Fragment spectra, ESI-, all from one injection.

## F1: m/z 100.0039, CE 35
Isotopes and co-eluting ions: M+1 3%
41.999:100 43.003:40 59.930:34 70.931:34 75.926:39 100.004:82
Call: Best ion formula, uncertain: C3H2NO3-. It comes off at 403 s.

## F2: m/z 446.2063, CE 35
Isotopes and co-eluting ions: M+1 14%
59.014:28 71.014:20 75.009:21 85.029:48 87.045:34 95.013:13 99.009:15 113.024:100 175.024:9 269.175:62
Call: Fragments with one fitting formula: 113.024 C5H5O3-, 99.009 C4H3O3-, 95.013 C5H3O2-, 87.045 C4H7O2-, 85.029 C4H5O2-, 75.009 C2H3O3-, 71.014 C3H3O2-, 59.014 C2H3O2-. No formula scored well. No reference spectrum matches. It comes off at 416 s.

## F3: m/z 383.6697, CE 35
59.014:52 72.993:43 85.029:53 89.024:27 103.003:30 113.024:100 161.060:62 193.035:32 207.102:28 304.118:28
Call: Fragments with one fitting formula: 113.024 C5H5O3-, 103.003 C3H3O4-, 89.024 C3H5O3-, 85.029 C4H5O2-, 72.993 C2HO3-, 59.014 C2H3O2-. No formula scored well. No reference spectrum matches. It comes off at 398 s.

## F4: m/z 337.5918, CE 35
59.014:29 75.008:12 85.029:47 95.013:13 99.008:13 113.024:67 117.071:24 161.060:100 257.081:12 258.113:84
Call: Fragments with one fitting formula: 117.071 C9H9-, 113.024 C5H5O3-, 99.008 C4H3O3-, 95.013 C5H3O2-, 85.029 C4H5O2-, 75.008 C2H3O3-, 59.014 C2H3O2-. No formula scored well. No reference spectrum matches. It comes off at 427 s.

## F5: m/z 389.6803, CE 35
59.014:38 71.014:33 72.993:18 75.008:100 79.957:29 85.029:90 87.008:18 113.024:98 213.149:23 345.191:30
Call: Fragments with one fitting formula: 113.024 C5H5O3-, 87.008 C3H3O3-, 85.029 C4H5O2-, 75.008 C2H3O3-, 72.993 C2HO3-, 71.014 C3H3O2-, 59.014 C2H3O2-. No formula scored well. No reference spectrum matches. It comes off at 433 s.

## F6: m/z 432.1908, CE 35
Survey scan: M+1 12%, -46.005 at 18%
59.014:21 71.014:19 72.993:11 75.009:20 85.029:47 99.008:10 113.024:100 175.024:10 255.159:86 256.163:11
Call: Fragments with one fitting formula: 113.024 C5H5O3-, 99.008 C4H3O3-, 85.029 C4H5O2-, 75.009 C2H3O3-, 72.993 C2HO3-, 71.014 C3H3O2-, 59.014 C2H3O2-. No formula scored well. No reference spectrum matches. It comes off at 399 s.

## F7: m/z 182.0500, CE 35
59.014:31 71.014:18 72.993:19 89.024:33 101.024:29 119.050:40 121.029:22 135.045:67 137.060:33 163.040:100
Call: Fragments with one fitting formula: 89.024 C3H5O3-, 59.014 C2H3O2-. No formula scored well. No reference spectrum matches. It comes off at 271 s.

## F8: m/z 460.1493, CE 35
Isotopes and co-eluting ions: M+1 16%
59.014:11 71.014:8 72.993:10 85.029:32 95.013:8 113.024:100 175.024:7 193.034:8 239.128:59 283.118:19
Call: Fragments with one fitting formula: 113.024 C5H5O3-, 95.013 C5H3O2-, 85.029 C4H5O2-, 72.993 C2HO3-, 71.014 C3H3O2-, 59.014 C2H3O2-. No formula scored well. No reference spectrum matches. It comes off at 401 s.

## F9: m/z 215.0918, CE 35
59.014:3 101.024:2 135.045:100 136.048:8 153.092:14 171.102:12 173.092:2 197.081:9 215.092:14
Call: Likely formula C10H16O5 ([M-H]-, ion C10H15O5-). (p = 0.72) The spectrum may be mixed. It comes off at 332 s.
Peak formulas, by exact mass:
135.045 = C8H7O2- loss of C2H8O3
153.092 = C9H13O2- loss of CH2O3
171.102 = C9H15O3- loss of CO2
197.081 = C10H13O4- loss of H2O
215.092 = C10H15O5- (precursor)

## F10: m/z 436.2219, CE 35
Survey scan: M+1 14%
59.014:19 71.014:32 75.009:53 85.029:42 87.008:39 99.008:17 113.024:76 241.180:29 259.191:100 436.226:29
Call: Fragments with one fitting formula: 113.024 C5H5O3-, 99.008 C4H3O3-, 87.008 C3H3O3-, 85.029 C4H5O2-, 75.009 C2H3O3-, 71.014 C3H3O2-, 59.014 C2H3O2-. No formula scored well. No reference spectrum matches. It comes off at 441 s.

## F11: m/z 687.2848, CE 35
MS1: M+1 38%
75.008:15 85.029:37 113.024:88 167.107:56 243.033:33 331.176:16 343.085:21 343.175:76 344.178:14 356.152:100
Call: Likely formula C32H48O16 ([M-H]-, ion C32H47O16-). (p = 0.91). It comes off at 446 s.
Peak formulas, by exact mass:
75.008 = C2H3O3-
85.029 = C4H5O2-
113.024 = C5H5O3-
167.107 = C10H15O2-
331.176 = C16H27O7-
343.175 = C17H27O7-

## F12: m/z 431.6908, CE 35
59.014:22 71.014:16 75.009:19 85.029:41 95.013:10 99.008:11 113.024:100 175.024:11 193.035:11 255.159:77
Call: Fragments with one fitting formula: 113.024 C5H5O3-, 99.008 C4H3O3-, 95.013 C5H3O2-, 85.029 C4H5O2-, 75.009 C2H3O3-, 71.014 C3H3O2-, 59.014 C2H3O2-. No formula scored well. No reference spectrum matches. It comes off at 401 s.

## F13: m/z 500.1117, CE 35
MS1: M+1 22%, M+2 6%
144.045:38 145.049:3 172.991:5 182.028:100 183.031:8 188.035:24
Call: Formula candidates: C23H22N3O8S- (score 0.73, explains 89%). Top candidate: [M-H]- of C23H23N3O8S. Under C23H22N3O8S-: main product ions: 182.028 C8H8NO2S-, 172.991 C6H5O4S-, 144.045 C9H6NO-. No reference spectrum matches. It comes off at 298 s.

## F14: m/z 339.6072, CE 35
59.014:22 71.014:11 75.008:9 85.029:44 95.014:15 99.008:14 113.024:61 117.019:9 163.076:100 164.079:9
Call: Fragments with one fitting formula: 117.019 C4H5O4-, 113.024 C5H5O3-, 99.008 C4H3O3-, 95.014 C5H3O2-, 85.029 C4H5O2-, 75.008 C2H3O3-, 71.014 C3H3O2-, 59.014 C2H3O2-. No formula scored well. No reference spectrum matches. It comes off at 431 s.

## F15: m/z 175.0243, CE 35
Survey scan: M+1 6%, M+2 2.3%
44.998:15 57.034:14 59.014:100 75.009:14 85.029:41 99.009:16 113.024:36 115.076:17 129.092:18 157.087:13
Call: Likely formula C6H8O6 ([M-H]-, ion C6H7O6-). (p = 0.90). It comes off at 333 s.
Peak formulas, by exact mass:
44.998 = CHO2- loss of C5H6O4
57.034 = C3H5O- loss of C3H2O5
59.014 = C2H3O2- loss of C4H4O4
75.009 = C2H3O3- loss of C4H4O3
85.029 = C4H5O2- loss of C2H2O4
99.009 = C4H3O3- loss of C2H4O3
113.024 = C5H5O3- loss of CH2O3

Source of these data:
Acquired on: Thermo Orbitrap Exploris 480
Run type: pooled QC
This injection: chromatography: Reversed phase; ACQUITY UPLC HSS C18 (100 x 2.1mm,1.8um); material: Urine
Study: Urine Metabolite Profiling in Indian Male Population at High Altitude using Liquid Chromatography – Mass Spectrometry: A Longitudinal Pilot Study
